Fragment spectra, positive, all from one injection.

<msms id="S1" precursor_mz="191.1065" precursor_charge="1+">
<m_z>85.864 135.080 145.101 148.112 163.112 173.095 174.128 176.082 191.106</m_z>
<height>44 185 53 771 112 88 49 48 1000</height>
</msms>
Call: Likely formula C12H14O2 ([M+H]+, ion C12H15O2+). tR 7.6 min.

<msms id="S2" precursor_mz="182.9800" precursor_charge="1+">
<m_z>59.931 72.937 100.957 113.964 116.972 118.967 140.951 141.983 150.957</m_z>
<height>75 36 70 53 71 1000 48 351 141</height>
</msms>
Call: Likely inorganic or metal-containing ion. Confidence 0.80. tR 7.6 min.

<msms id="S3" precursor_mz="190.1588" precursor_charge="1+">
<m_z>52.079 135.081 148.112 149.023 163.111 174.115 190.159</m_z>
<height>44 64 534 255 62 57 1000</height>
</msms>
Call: Tentative composition C13H20N+. Confidence 0.58. tR 7.6 min.
Peak assignments: 148.112 C10H14N+ loss of C3H6; 190.159 precursor

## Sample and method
Organism or sample type: Rattus
Mass spectrometer: Q Exactive
Preparation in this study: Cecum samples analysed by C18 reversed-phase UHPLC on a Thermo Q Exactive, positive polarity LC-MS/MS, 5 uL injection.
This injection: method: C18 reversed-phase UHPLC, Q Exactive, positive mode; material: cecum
Project: SEED - Rat Cecum
Keywords: SEED, CMI, rat, cecum
